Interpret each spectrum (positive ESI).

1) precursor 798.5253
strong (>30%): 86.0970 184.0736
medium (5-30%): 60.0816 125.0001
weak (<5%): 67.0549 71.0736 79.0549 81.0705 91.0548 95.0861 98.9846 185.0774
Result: Best ion formula, uncertain: C41H78NNaO10P+. Class: Glycerophospholipids. Another ion of the same compound would help confirm this. tR 196 s.

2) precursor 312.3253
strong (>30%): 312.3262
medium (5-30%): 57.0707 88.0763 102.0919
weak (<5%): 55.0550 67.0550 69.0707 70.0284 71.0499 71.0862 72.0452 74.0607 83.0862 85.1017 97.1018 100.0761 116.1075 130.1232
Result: [M+H]+ of C20H41NO; a weak lead is Icosanamide, CCCCCCCCCCCCCCCCCCCC(N)=O or something close to it. Class: Fatty Acyls. tR 211 s.
Candidates for C20H41NO [M+H]+, with the chance of each: Icosanamide, CCCCCCCCCCCCCCCCCCCC(N)=O 35%; other 65%

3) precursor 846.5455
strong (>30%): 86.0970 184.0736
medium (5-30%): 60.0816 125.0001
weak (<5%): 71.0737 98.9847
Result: A weak lead: PC 36:4;O4, C44H80NO12P, [M+H]+. tR 201 s.

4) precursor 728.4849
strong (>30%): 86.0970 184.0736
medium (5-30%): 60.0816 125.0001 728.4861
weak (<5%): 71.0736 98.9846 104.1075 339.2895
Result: Fragments with one fitting formula: 86.0970 C5H12N+, 60.0816 C3H10N+. tR 196 s.

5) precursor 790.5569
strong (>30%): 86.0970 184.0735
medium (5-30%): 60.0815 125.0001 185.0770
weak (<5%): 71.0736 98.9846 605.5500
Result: A weak lead: PC 34:2;O2, C42H80NO10P, [M+H]+. tR 195 s.

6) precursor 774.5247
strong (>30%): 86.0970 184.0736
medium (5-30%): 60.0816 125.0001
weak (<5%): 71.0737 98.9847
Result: Best ion formula, uncertain: C39H78NNaO10P+. Another ion of the same compound would help confirm this. tR 198 s.

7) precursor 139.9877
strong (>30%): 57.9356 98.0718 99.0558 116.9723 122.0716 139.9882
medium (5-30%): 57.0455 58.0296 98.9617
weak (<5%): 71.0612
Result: No confident match or formula. tR 210 s.

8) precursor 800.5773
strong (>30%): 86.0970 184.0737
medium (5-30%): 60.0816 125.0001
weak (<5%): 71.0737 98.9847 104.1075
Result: Best ion formula, uncertain: C44H83NO9P+. Class: Glycerophospholipids. tR 207 s.

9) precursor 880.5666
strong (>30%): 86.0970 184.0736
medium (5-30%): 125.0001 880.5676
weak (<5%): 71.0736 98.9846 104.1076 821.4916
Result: Best ion formula, uncertain: C46H84NNaO11P+. Another ion of the same compound would help confirm this. tR 201 s.

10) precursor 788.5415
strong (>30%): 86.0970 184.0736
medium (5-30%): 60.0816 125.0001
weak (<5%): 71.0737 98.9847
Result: Likely the lipid PS 36:2 (C42H78NO10P, [M+H]+). tR 201 s.

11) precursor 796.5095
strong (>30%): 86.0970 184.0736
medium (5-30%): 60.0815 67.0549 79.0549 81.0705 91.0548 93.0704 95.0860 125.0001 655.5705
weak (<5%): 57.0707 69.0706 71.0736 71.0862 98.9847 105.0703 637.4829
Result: Best ion formula, uncertain: C41H76NNaO10P+. Another ion of the same compound would help confirm this. tR 198 s.

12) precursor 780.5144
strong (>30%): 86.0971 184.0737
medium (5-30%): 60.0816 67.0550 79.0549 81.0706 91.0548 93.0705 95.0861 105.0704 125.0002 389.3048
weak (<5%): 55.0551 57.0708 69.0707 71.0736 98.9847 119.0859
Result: Best ion formula, uncertain: C43H75NO9P+. Another ion of the same compound would help confirm this. tR 207 s.

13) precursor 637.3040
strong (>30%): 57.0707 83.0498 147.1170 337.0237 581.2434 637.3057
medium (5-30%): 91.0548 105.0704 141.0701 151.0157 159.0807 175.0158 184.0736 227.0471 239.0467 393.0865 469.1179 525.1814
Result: Mass differences fit C4H8 to 581.2434. Best ion formula, uncertain: C33H51O8P2+. tR 200 s.
Candidates for C33H50O8P2 [M+H]+, with the chance of each: CC(C)(C)c1ccc(OP2(=O)OCC3(CO2)COP(=O)(Oc2ccc(C(C)(C)C)cc2C(C)(C)C)OC3)c(C(C)(C)C)c1 49%; other 51%

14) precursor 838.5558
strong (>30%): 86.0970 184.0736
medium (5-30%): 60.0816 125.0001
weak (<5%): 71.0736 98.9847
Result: Best ion formula, uncertain: C46H81NO10P+. A better scan would help confirm this. tR 206 s.

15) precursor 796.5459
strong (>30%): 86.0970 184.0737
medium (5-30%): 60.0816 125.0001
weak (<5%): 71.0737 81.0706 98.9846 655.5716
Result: Ion C44H79NO9P+, likely [M+H]+ of C44H78NO9P; structure open. Class: Glycerophospholipids. tR 204 s.

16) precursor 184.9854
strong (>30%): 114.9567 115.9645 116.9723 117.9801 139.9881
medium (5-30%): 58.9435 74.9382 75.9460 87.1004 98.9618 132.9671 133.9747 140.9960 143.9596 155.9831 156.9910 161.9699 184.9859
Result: Reads as inorganic or metal-containing ion. tR 211 s.

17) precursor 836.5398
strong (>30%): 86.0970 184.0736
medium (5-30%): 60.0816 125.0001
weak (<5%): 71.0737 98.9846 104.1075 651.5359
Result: Ion C46H79NO10P+, likely [M+H]+ of C46H78NO10P; structure open. Class: Glycerophospholipids. A better scan would help confirm this. tR 195 s.

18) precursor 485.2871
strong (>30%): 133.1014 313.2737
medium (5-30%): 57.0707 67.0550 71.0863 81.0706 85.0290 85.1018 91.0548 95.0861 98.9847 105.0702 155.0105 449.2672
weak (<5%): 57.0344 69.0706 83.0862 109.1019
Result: A weak lead: LPG 16:0, C22H45O9P, [M+H]+. tR 199 s.

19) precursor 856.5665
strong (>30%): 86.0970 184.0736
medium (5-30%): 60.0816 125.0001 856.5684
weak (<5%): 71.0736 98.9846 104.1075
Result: Fragments with one fitting formula: 86.0970 C5H12N+, 60.0816 C3H10N+. tR 202 s.

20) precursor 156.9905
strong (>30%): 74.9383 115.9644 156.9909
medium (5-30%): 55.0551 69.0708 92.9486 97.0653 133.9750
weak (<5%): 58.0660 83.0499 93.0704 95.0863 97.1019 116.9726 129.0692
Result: Reads as inorganic or metal-containing ion. tR 202 s.

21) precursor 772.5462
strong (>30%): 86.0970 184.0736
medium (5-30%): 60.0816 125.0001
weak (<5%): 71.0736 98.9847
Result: Likely the lipid PC 34:3;O (C42H78NO9P, [M+H]+). tR 201 s.

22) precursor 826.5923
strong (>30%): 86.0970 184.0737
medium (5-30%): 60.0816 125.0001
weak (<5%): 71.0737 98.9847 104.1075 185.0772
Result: Ion C46H85NO9P+, likely [M+H]+ of C46H84NO9P; structure open. Class: Glycerophospholipids. tR 213 s.

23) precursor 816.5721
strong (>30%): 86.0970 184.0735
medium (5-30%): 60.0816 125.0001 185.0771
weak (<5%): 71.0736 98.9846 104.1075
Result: Best ion formula, uncertain: C44H83NO10P+. Class: Glycerophospholipids. tR 198 s.

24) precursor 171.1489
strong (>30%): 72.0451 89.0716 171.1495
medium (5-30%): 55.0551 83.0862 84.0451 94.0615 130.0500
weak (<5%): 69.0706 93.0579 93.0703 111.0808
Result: Tentatively 3-Cyclohexyl-1,1-dimethylurea, CN(C)C(=O)NC1CCCCC1 (C9H18N2O, [M+H]+). tR 203 s.
Candidates for C9H18N2O [M+H]+, with the chance of each: 3-Cyclohexyl-1,1-dimethylurea, CN(C)C(=O)NC1CCCCC1 54%; other 46%

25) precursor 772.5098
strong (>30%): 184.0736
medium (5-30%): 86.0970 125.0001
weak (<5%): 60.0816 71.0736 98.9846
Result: Best ion formula, uncertain: C41H75NO10P+. tR 202 s.

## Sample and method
Organism or sample type: Mus musculus
Instrument: Q Exactive Plus
Study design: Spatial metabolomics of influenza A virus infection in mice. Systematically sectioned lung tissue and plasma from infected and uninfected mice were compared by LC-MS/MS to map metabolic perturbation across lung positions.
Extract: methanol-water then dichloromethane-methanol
Latitude and longitude as deposited: 35.19 N, 97.44 W
Method: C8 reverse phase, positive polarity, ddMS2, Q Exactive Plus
Treatment: influenza A virus infection
Health: influenza
Material: lung tissue
Study: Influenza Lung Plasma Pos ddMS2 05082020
